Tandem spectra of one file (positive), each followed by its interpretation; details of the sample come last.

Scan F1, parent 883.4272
71.086 26 C5H11+
81.034 6 C5H5O+
97.028 5 C5H5O2+
99.080 33 C6H11O+
109.028 9 C6H5O2+
127.039 10 C6H7O3+
141.091 8 C8H13O2+
725.335 13 C34H54NaO15+
823.408 6 C40H64NaO16+ loss of C2H4O2
883.428 100 C42H68NaO18+ (precursor)
Interpretation: Ion formula probably C42H68NaO18+. A better scan would help confirm this. (p = 0.71). tR 8.3 min.

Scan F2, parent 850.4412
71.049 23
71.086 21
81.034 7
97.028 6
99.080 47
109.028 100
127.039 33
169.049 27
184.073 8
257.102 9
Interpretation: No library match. No formula scored well. Low-mass fragments fit 169.049 C8H9O4+, 127.039 C6H7O3+, 109.028 C6H5O2+, 99.080 C6H11O+, 97.028 C5H5O2+, 81.034 C5H5O+, 71.086 C5H11+, 71.049 C4H7O+. tR 8.2 min.

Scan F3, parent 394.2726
143.085 17 C11H11+
168.102 4 C9H14NO2+
170.117 13 C9H16NO2+
182.117 100 C10H16NO2+
183.120 6
196.133 5 C11H18NO2+
199.148 5 C15H19+
213.164 27 C16H21+
225.163 19 C17H21+
394.273 84 C26H36NO2+ (precursor)
Interpretation: Ion formula probably C26H36NO2+. (p = 0.64). tR 8.2 min.

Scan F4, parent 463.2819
170.118 2
171.138 2 C10H19O2+
214.107 6
255.174 1 C18H23O+
340.227 1
355.224 24 C21H32NaO3+
356.228 3
358.237 2
412.284 1
463.282 100 C28H40NaO4+ (precursor)
Interpretation: Ion formula probably C28H40NaO4+. Likely class: Prenol lipids. (p = 0.69). tR 8.2 min.
Chance of each structure for C28H40O4 [M+Na]+: 38% Jiangxienone, CC(C)C(C)C=CC(C)C1CCC2C(=CC(=O)OC3(C)CCC=CC3=O)C(=O)CCC21C; 4% CC(C)C(C)CCC(C)C1C=CC2C(=CC(=O)OC3(C)CCC=CC3=O)C(=O)CCC21C (in silico); 58% other

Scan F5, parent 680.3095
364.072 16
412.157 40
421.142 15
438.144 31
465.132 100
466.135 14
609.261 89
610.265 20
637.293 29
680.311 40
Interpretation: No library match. No formula scored well. tR 8.3 min.

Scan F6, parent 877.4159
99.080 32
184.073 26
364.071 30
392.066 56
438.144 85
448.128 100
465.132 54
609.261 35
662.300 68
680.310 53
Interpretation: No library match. No formula scored well. Low-mass fragments fit 99.080 C6H11O+. tR 8.2 min.

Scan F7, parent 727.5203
100.112 39 C6H14N+
200.165 20 C11H22NO2+
210.149 100 C12H20NO2+
211.152 13
228.159 48 C12H22NO3+
229.163 6
328.212 14 C17H30NO5+
455.312 5 C24H43N2O6+
555.363 6 C29H51N2O8+
682.462 13 C36H64N3O9+ loss of C2H7N
Interpretation: Ion formula probably C38H71N4O9+. (p = 0.59). tR 8.2 min.

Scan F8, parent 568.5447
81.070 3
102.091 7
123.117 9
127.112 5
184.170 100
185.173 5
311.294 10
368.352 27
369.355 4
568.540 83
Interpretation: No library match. Formula candidates: C39H70NO+ (score 0.72, explains 57%). If right, neutral C39H69NO, [M+H]+. Under C39H70NO+: fragment formulas: 184.170 C11H22NO+, 127.112 C8H15O+, 123.117 C9H15+, 102.091 C5H12NO+. tR 8.3 min.

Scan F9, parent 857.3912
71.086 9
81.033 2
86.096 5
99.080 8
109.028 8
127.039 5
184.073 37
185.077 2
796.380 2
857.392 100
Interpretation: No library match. No formula scored well. Low-mass fragments fit 127.039 C6H7O3+, 109.028 C6H5O2+, 99.080 C6H11O+, 86.096 C5H12N+, 81.033 C5H5O+, 71.086 C5H11+. tR 8.1 min.

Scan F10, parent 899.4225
71.086 17 C5H11+
81.034 8 C5H5O+
97.028 6 C5H5O2+
99.080 22 C6H11O+
109.028 34 C6H5O2+
127.039 15 C6H7O3+
169.049 5 C8H9O4+
767.344 5 C36H56NaO16+
839.401 10 C40H64NaO17+ loss of C2H4O2
899.422 100 C42H68NaO19+ (precursor)
Interpretation: Ion formula probably C42H68NaO19+. (p = 0.56). tR 8.1 min.

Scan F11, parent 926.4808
99.080 8 C6H11O+
107.049 11 C7H7O+
133.065 8 C9H9O+
135.080 100 C9H11O+
161.096 8 C11H13O+
173.096 23 C12H13O+
191.107 84 C12H15O2+
325.180 11 C21H25O3+
474.259 11
475.253 9 C23H39O10+
Interpretation: [M+NH4]+ of C57H64O10; best candidate, uncertain: CC(C)(c1ccc(OCC(O)COc2ccc(C(C)(C)c3ccc(OCC4CO4)cc3)cc2)cc1)c1ccc(OCC(O)COc2ccc(C(C)(C)c3ccc(OCC4CO4)cc3)cc2)cc1. Likely class: Benzene and substituted derivatives. (p = 0.65). tR 8.4 min.
Chance of each structure for C57H64O10 [M+NH4]+: 65% CC(C)(c1ccc(OCC(O)COc2ccc(C(C)(C)c3ccc(OCC4CO4)cc3)cc2)cc1)c1ccc(OCC(O)COc2ccc(C(C)(C)c3ccc(OCC4CO4)cc3)cc2)cc1; 35% other

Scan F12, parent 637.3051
57.070 25 C4H9+
83.049 14 C5H7O+
147.117 18 C11H15+
337.024 56 C11H15O8P2+
393.086 31 C15H23O8P2+
469.118 16 C21H27O8P2+
525.180 47 C25H35O8P2+
581.243 100 C29H43O8P2+ loss of C4H8
582.246 16
637.303 42 C33H51O8P2+ (precursor)
Interpretation: Ion formula probably C33H51O8P2+. (p = 0.58). tR 8.3 min.
Chance of each structure for C33H50O8P2 [M+H]+: 47% CC(C)(C)c1ccc(OP2(=O)OCC3(CO2)COP(=O)(Oc2ccc(C(C)(C)C)cc2C(C)(C)C)OC3)c(C(C)(C)C)c1; 53% other

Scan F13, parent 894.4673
71.086 23 C5H11+
81.033 7 C5H5O+
97.028 7 C5H5O2+
97.065 20 C6H9O+
99.080 50 C6H11O+
109.028 100 C6H5O2+
127.039 33 C6H7O3+
169.049 26 C8H9O4+
285.133 13 C14H21O6+
296.065 6
Interpretation: Ion formula probably C42H72NO19+. (p = 0.55). tR 8.1 min.

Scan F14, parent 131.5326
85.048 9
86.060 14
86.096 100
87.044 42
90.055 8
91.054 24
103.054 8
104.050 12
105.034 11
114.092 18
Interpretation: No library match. No formula scored well. tR 8.4 min.

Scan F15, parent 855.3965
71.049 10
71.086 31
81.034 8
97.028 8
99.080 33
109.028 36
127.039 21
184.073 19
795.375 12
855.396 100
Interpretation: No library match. No formula scored well. Precursor loses C2H4O2 to 795.375. Low-mass fragments fit 127.039 C6H7O3+, 109.028 C6H5O2+, 99.080 C6H11O+, 97.028 C5H5O2+, 81.034 C5H5O+, 71.086 C5H11+, 71.049 C4H7O+. tR 8.2 min.

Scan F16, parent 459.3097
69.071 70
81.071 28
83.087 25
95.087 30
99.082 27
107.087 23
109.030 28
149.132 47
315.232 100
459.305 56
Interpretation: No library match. No formula scored well. Low-mass fragments fit 149.132 C11H17+. tR 8.1 min.

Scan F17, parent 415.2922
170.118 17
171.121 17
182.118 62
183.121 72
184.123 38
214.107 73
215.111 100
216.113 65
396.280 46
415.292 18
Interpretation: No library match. No formula scored well. Low-mass fragments fit 170.118 C9H16NO2+. tR 8.3 min.

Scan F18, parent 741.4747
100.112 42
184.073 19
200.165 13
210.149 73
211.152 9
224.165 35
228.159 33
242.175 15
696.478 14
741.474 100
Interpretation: Ion formula probably C38H70NaO12+. This ion alone may not settle the call. Much of the strong signal is not assigned to this ion. tR 8.3 min.

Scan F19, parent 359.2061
69.034 7 C4H5O+
71.086 67 C5H11+
81.034 7 C5H5O+
97.028 9 C5H5O2+
99.080 100 C6H11O+
100.084 4
109.028 8 C6H5O2+
127.039 23 C6H7O3+
214.107 9
243.123 9 C12H19O5+
Interpretation: The ion is C18H31O7+. A better scan would help confirm this. (p = 0.96). tR 8.1 min.

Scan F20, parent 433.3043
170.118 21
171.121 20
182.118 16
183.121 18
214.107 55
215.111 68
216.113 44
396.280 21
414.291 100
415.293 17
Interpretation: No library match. No formula scored well. Low-mass fragments fit 170.118 C9H16NO2+. tR 8.2 min.

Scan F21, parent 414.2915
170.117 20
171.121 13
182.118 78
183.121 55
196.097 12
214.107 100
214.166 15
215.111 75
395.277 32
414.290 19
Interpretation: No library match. No formula scored well. Low-mass fragments fit 170.117 C9H16NO2+. tR 8.3 min.

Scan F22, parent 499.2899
71.086 67 C5H11+
99.080 100 C6H11O+
100.084 3
109.028 16 C6H5O2+
127.039 81 C6H7O3+
169.050 9 C8H9O4+
225.112 7 C12H17O4+
236.129 3
254.139 7
Interpretation: Ion formula probably C26H43O9+. Likely class: Saccharolipids. (p = 0.81). tR 8.2 min.
Chance of each structure for C26H44O10 [M+H-H2O]+: 20% CCC(C)CC(=O)OC1C(O)OC(COC(C)=O)C(OC(=O)CC(C)CC)C1OC(=O)CC(C)CC; 10% CCCCCC(=O)OC1C(O)OC(COC(C)=O)C(OC(=O)CCCCC)C1OC(=O)CCCCC; 70% other

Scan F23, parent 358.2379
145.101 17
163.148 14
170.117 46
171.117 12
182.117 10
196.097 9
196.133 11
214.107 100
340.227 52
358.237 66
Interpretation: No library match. No formula scored well. Precursor loses H2O to 340.227. Low-mass fragments fit 171.117 C13H15+, 170.117 C9H16NO2+, 163.148 C12H19+, 145.101 C11H13+. tR 8.2 min.

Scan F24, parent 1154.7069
86.096 41 C5H12N+
100.112 23 C6H14N+
128.107 57 C7H14NO+
156.102 67 C8H14NO2+
194.118 100 C11H16NO2+
224.164 20 C13H22NO2+
298.212 33 C15H28N3O3+
384.249 35 C19H34N3O5+
596.401 12
606.386 11
Interpretation: Tentatively Clavariopsin G, CCC(C)C1C(=O)N(C)C(CC(C)C)C(=O)NCC(=O)N(C)C(C(C)C)C(=O)NC(Cc2ccc(OC)cc2)C(=O)OC(C(C)C)C(=O)N2CCCCC2C(=O)N(C)C(C(C)C)C(=O)NC(C(C)C)C(=O)N(C)C(CC(=O)O)C(=O)N1C or a related isomer (C59H95N9O14, [M+H]+). Likely class: Peptidomimetics. (p = 0.52). tR 8.3 min.

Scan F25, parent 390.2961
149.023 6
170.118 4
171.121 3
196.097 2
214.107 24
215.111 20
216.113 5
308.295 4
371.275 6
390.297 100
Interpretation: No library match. No formula scored well. Low-mass fragments fit 170.118 C9H16NO2+. tR 8.3 min.

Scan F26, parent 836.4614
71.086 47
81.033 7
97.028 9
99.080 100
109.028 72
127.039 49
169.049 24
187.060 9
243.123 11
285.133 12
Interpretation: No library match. No formula scored well. Low-mass fragments fit 127.039 C6H7O3+, 109.028 C6H5O2+, 99.080 C6H11O+, 97.028 C5H5O2+, 81.033 C5H5O+, 71.086 C5H11+. tR 8.1 min.

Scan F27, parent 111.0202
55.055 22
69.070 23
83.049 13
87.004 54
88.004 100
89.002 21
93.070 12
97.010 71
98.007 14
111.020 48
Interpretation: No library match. No formula scored well. tR 8.1 min.

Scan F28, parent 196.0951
69.070 41 C5H9+
97.065 100 C6H9O+ loss of C4H5NO2
100.112 13
109.065 10 C7H9O+ loss of C3H5NO2
112.039 20 C5H6NO2+ loss of C5H8O
138.066 10
140.034 92 C6H6NO3+ loss of C4H8
150.091 13 C9H12NO+ loss of CH2O2
155.070 27 C8H11O3+ loss of C2H3N
196.097 76 C10H14NO3+ (precursor)
Interpretation: Ion C10H14NO3+, likely [M+H]+ of C10H13NO3; structure open. (p = 0.81). tR 8.2 min.

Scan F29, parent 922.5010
69.034 100 C4H5O+
71.086 41 C5H11+
81.034 5 C5H5O+
97.028 8 C5H5O2+
99.080 94 C6H11O+
109.028 23 C6H5O2+
127.039 35 C6H7O3+
169.050 6 C8H9O4+
185.117 23 C10H17O3+
285.133 21 C14H21O6+
Interpretation: Ion formula probably C44H76NO19+. (p = 0.56). tR 8.4 min.

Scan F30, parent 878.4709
71.086 44 C5H11+
81.034 4
99.080 100 C6H11O+
100.084 3
109.028 12 C6H5O2+
127.039 16 C6H7O3+
184.073 3
225.112 3
285.133 29 C14H21O6+
Interpretation: Ion C42H72NO18+, likely [M+NH4]+ of C42H68O18; structure open. (p = 0.80). tR 8.2 min.

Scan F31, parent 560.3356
133.101 21 C10H13+
135.117 33 C10H15+
173.133 40 C13H17+
175.148 34 C13H19+
179.070 45 C10H11O3+
215.143 39 C15H19O+
255.174 25 C18H23O+
281.226 100 C21H29+
323.237 86 C23H31O+
560.337 58 C35H46NO5+ (precursor)
Interpretation: Ion formula probably C35H46NO5+. A better scan would help confirm this. (p = 0.63). tR 8.4 min.

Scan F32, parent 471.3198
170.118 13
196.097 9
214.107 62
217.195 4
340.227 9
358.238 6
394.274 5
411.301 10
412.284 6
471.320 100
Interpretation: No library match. No formula scored well. Low-mass fragments fit 170.118 C9H16NO2+. tR 8.3 min.

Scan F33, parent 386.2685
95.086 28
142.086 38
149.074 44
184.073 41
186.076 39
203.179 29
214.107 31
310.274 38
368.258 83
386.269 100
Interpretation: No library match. No formula scored well. Precursor loses H2O to 368.258. Low-mass fragments fit 142.086 C7H12NO2+, 95.086 C7H11+. tR 8.1 min.

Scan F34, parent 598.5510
72.081 3
98.060 3
182.154 5 C11H20NO+
200.164 89 C11H22NO2+
201.168 4
382.368 7 C24H48NO2+
598.551 100 C35H72N3O4+ (precursor)
Interpretation: Ion formula probably C35H72N3O4+. (p = 0.50). tR 8.2 min.

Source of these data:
Mass spectrometer: Q Exactive
Preparation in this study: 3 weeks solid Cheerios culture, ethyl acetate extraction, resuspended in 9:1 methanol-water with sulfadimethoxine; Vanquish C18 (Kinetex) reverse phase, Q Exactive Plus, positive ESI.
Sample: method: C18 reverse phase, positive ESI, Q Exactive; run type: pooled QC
Title: Chemical and Genetic Fungal Diversity
Keywords: LCMS, ALTERNARIA
